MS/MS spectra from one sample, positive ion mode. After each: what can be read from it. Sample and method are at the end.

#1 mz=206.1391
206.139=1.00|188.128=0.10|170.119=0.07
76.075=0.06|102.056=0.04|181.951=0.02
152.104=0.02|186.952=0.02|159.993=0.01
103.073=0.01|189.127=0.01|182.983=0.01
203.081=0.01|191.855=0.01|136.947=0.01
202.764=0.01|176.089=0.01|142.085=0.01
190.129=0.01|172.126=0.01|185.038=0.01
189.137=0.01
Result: Tentatively Dexpanthenol, CC(C)(CO)C(O)C(=O)NCCCO (C9H19NO4, [M+H]+). tR 0.8 min.

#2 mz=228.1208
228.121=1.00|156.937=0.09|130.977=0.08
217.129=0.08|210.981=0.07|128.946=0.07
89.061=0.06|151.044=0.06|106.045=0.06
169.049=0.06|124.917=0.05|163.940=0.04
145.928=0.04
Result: Ion formula C9H19NNaO4+; adduct and structure open. Another ion of the same compound would help confirm this. tR 0.8 min.

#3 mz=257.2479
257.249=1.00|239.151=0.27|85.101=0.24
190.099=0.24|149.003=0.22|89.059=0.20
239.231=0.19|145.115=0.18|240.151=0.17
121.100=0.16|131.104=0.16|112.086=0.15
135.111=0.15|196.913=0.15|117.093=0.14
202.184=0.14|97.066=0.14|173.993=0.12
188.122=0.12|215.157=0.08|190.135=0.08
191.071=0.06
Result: Ion formula probably C16H33O2+. Some main peaks are unassigned, so the spectrum may be mixed. tR 0.9 min.

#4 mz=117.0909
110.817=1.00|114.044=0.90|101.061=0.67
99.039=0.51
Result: C6H13O2+; most likely C6H12O2 as [M+H]+. No structure assigned. Some main peaks are unassigned, so the spectrum may be mixed. tR 0.9 min.

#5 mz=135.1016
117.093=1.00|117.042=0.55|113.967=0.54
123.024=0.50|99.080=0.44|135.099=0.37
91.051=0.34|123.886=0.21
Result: C6H15O3+; most likely C6H14O3 as [M+H]+. No structure assigned. tR 0.9 min.

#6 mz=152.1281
135.101=1.00 <C6H15O3+>|117.092=0.51 <C6H13O2+>|152.129=0.19 <C6H18NO3+ (precursor)>
135.122=0.14|150.061=0.14|77.085=0.11
127.052=0.10|118.094=0.09|136.107=0.09
130.032=0.09|89.057=0.08|124.014=0.08
125.064=0.08|121.044=0.04|135.157=0.02
Result: C6H18NO3+; most likely C6H14O3 as [M+NH4]+. No structure assigned. This scan alone may not settle the call. (p = 0.90). tR 0.9 min.
Possible structures for C6H14O3 [M+NH4]+ (probability): 0.25 2-(2-Ethoxyethoxy)ethanol, CCOCCOCCO | 0.05 1,1'-oxydi-2-propanol, CC(O)COCC(C)O | 0.04 3-(3-hydroxypropoxy)propan-1-ol, OCCCOCCCO | 0.66 other

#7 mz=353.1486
237.066=1.00 <C14H9N2O2+>|307.143=0.72 <C19H19N2O2+>|219.054=0.42
173.047=0.39|308.145=0.31|191.058=0.30
157.080=0.28|116.112=0.23|220.055=0.23
239.071=0.23|221.056=0.22 <C10H9N2O4+>|251.022=0.21
238.068=0.21|241.814=0.20|177.017=0.20 <C9H5O4+>
209.071=0.20 <C13H9N2O+>|112.997=0.19 <C3HN2O3+>|180.026=0.19
207.056=0.18 <C13H7N2O+>|337.232=0.18|331.322=0.17
205.049=0.16 <C11H9O4+>
Result: Ion formula probably C20H21N2O4+. This scan alone may not settle the call. (p = 0.62). tR 1.1 min.

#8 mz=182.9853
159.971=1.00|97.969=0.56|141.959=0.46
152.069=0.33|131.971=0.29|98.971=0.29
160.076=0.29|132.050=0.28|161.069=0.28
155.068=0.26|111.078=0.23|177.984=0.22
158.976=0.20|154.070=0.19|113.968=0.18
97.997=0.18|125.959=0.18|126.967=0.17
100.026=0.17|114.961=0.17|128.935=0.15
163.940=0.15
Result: Reads as inorganic or metal-containing ion. This scan alone may not settle the call. (p = 0.77). tR 1.1 min.

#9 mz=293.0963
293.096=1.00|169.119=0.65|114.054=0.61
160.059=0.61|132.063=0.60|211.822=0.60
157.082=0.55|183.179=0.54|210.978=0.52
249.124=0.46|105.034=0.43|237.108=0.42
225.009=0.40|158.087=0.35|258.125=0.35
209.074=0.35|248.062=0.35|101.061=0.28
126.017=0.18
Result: Ion formula C10H17N2O8+; adduct and structure open. This scan alone may not settle the call. tR 1.4 min.

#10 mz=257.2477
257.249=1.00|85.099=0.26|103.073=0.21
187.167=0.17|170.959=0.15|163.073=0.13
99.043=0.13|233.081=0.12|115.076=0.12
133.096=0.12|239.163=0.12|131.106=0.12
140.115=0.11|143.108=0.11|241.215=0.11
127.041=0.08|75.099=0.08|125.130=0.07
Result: Ion formula C16H33O2+; adduct and structure open. This scan alone may not settle the call. Some main peaks are unassigned, so the spectrum may be mixed. tR 1.4 min.

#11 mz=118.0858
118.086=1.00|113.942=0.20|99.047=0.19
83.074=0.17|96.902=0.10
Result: Ion formula probably C5H12NO2+. This scan alone may not settle the call. tR 1.5 min.

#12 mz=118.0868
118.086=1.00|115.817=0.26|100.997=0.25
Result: Ion formula probably C5H12NO2+. This scan alone may not settle the call. tR 1.8 min.

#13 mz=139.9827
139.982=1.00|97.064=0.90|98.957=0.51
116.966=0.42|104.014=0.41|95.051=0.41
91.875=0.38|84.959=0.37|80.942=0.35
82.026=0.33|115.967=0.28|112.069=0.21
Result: Reads as inorganic or metal-containing ion. This scan alone may not settle the call. (p = 0.76). tR 1.8 min.

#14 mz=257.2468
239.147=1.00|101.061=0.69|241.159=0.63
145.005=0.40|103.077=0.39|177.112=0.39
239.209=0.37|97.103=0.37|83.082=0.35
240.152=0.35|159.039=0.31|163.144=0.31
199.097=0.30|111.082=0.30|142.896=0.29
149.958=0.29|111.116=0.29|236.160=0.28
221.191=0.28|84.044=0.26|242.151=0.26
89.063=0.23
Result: Fragments with one fitting formula: 111.116 C8H15+, 101.061 C5H9O2+. tR 2.0 min.

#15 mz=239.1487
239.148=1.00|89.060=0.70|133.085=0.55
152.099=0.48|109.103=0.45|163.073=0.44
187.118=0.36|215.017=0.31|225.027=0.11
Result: Tentatively pentaethylene glycol, OCCOCCOCCOCCOCCO (C10H22O6, [M+H]+). tR 2.0 min.

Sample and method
Source given for the study: Homo sapiens
Mass spectrometer: maXis
Study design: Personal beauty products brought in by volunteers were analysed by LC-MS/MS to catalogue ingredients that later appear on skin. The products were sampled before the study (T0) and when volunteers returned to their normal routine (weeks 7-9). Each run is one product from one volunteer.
Material: personal beauty product
Method: UPLC-Q-TOF maXis positive mode
Title: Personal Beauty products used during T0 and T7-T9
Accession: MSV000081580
